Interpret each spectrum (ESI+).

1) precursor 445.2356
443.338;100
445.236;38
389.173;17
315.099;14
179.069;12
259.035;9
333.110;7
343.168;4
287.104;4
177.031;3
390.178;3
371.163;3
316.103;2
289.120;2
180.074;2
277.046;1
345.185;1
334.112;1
Best ion formula, uncertain: C20H39NaO7P+. This scan alone may not settle the call. Eluted at 7.5 min.

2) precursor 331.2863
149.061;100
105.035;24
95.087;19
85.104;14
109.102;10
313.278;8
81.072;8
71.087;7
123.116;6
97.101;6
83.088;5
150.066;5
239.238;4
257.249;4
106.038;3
Best ion formula, uncertain: C19H39O4+. This scan alone may not settle the call. Eluted at 7.9 min.

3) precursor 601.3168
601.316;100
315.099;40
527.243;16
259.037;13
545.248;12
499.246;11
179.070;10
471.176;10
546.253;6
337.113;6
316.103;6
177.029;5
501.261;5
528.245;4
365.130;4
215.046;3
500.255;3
Likely formula C28H51O10P ([M+Na]+, ion C28H51NaO10P+). This scan alone may not settle the call. (p = 0.78). Eluted at 8.3 min.
Peak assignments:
601.316 precursor
545.248 C24H43NaO10P+ (loss of C4H8)
527.243 C24H41NaO9P+ (loss of C4H10O)
471.176 C20H33NaO9P+ (loss of C8H18O)
177.029 C4H11NaO4P+

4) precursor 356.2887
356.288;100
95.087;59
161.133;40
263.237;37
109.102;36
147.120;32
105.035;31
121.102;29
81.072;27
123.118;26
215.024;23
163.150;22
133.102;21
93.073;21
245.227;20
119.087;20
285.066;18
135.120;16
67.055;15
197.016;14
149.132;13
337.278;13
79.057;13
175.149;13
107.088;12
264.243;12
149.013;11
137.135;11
Small ions: 163.150 C12H19+, 123.118 C9H15+, 121.102 C9H13+, 95.087 C7H11+, 81.072 C6H9+, 67.055 C5H7+. Eluted at 7.6 min.

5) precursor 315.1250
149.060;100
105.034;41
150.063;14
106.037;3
[M+H]+ of C18H18O5; probably Diethylene glycol dibenzoate, O=C(OCCOCCOC(=O)c1ccccc1)c1ccccc1 or a near isomer. (p = 0.89). Eluted at 8.8 min.
Peak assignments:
149.060 C9H9O2+ (loss of C9H10O3)
105.034 C7H5O+
Chance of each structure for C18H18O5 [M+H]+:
Diethylene glycol dibenzoate, O=C(OCCOCCOC(=O)c1ccccc1)c1ccccc1: 45%
not listed: 55%

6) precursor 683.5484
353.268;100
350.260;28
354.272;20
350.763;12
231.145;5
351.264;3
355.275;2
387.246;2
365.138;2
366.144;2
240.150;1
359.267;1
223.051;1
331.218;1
Composition C38H76NaO8+; not identified further. This scan alone may not settle the call. (p = 0.92). Eluted at 8.0 min.

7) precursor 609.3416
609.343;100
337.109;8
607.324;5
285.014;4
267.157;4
Best ion formula, uncertain: C34H50NaO8+. This scan alone may not settle the call. (p = 0.75). Eluted at 9.1 min.
Peak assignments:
609.343 precursor
337.109 C18H18NaO5+
267.157 C13H24NaO4+

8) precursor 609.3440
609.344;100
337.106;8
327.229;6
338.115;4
Best ion formula, uncertain: C34H50NaO8+. This scan alone may not settle the call. (p = 0.70). Eluted at 8.6 min.
Peak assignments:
609.344 precursor
337.106 C18H18NaO5+
327.229 C20H32NaO2+

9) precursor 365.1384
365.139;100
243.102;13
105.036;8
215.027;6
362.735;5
Tentatively Di(propylene glycol) dibenzoate, CC(COCC(C)OC(=O)c1ccccc1)OC(=O)c1ccccc1 or a related isomer (C20H22O5, [M+Na]+). This scan alone may not settle the call. (p = 0.59). Eluted at 7.5 min.
Peak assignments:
365.139 precursor
105.036 C7H5O+
Chance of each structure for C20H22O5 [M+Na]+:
Di(propylene glycol) dibenzoate, CC(COCC(C)OC(=O)c1ccccc1)OC(=O)c1ccccc1: 10%
3-(3-benzoyloxypropoxy)propyl benzoate, O=C(OCCCOCCCOC(=O)c1ccccc1)c1ccccc1: 5%
2-(2-benzoyloxypropoxy)propyl benzoate, CC(COC(=O)c1ccccc1)OCC(C)OC(=O)c1ccccc1: 4%
[2-(benzoyloxymethyl)-2-(hydroxymethyl)butyl] benzoate, CCC(CO)(COC(=O)c1ccccc1)COC(=O)c1ccccc1: 3%
not listed: 78%

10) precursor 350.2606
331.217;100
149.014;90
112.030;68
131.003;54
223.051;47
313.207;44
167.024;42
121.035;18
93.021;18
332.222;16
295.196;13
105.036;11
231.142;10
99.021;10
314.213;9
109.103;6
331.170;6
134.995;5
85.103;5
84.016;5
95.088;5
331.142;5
Small ions: 109.103 C8H13+, 85.103 C6H13+. Eluted at 7.9 min.

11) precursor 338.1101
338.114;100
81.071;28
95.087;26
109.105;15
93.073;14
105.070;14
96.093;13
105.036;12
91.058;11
Tentatively Diethylene glycol dibenzoate, O=C(OCCOCCOC(=O)c1ccccc1)c1ccccc1 or a related isomer (C18H18O5, [M+Na]+). What was isolated is the M+1 isotope of that ion. (p = 0.51). Eluted at 7.6 min.

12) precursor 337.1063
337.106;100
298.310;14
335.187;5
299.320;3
Best ion formula, uncertain: C18H18NaO5+. This scan alone may not settle the call. Eluted at 9.1 min.

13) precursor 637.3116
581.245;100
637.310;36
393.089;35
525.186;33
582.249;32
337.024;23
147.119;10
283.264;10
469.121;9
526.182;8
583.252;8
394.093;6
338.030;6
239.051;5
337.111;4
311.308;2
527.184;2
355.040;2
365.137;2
Best ion formula, uncertain: C33H51O8P2+. (p = 0.58). Eluted at 8.3 min.
Peak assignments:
637.310 precursor
581.245 C29H43O8P2+ (loss of C4H8)
525.186 C25H35O8P2+ (loss of C8H16)
469.121 C21H27O8P2+ (loss of C12H24)
393.089 C15H23O8P2+
283.264 C18H35O2+
Chance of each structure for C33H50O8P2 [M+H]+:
CC(C)(C)c1ccc(OP2(=O)OCC3(CO2)COP(=O)(Oc2ccc(C(C)(C)C)cc2C(C)(C)C)OC3)c(C(C)(C)C)c1: 47%
not listed: 53%

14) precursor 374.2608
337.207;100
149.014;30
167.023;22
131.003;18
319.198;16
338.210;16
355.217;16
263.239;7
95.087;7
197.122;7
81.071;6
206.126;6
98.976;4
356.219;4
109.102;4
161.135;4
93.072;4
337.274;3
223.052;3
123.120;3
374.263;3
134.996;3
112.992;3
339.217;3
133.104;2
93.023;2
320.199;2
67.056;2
Small ions: 95.087 C7H11+, 81.071 C6H9+. Eluted at 7.6 min.

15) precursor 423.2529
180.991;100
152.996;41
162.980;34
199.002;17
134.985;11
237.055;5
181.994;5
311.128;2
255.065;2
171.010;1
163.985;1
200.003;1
Tentatively dibutyl 2-dibutoxyphosphorylbutanedioate, CCCCOC(=O)CC(C(=O)OCCCC)P(=O)(OCCCC)OCCCC (C20H39O7P, [M+H]+). This scan alone may not settle the call. (p = 0.58). Eluted at 7.5 min.
Peak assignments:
237.055 C8H14O6P+ (loss of C12H26O)
180.991 C4H6O6P+
162.980 C4H4O5P+
152.996 C3H6O5P+
134.985 C3H4O4P+
Chance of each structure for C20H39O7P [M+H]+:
dibutyl 2-dibutoxyphosphorylbutanedioate, CCCCOC(=O)CC(C(=O)OCCCC)P(=O)(OCCCC)OCCCC: 58%
not listed: 42%

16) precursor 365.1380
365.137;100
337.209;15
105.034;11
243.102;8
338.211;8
Composition C20H22NaO5+; not identified further. This scan alone may not settle the call. Eluted at 8.1 min.

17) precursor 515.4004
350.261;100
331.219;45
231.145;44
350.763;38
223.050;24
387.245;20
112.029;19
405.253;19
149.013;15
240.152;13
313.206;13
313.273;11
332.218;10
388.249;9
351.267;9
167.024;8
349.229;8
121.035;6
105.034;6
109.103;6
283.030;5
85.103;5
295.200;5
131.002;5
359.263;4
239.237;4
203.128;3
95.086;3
Small ions: 109.103 C8H13+, 85.103 C6H13+. Eluted at 7.9 min.

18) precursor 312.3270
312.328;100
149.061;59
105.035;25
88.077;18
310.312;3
Composition C20H42NO+; not identified further. This scan alone may not settle the call. Eluted at 8.9 min.

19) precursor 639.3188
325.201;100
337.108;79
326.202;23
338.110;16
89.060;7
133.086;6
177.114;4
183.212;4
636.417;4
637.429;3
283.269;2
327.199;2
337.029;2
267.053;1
Small ions: 89.060 C4H9O2+. Formula candidates: C36H47O10+ (score 0.11, explains 89%). Eluted at 7.5 min.

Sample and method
Sample origin: Homo sapiens
MS platform: maXis
Preparation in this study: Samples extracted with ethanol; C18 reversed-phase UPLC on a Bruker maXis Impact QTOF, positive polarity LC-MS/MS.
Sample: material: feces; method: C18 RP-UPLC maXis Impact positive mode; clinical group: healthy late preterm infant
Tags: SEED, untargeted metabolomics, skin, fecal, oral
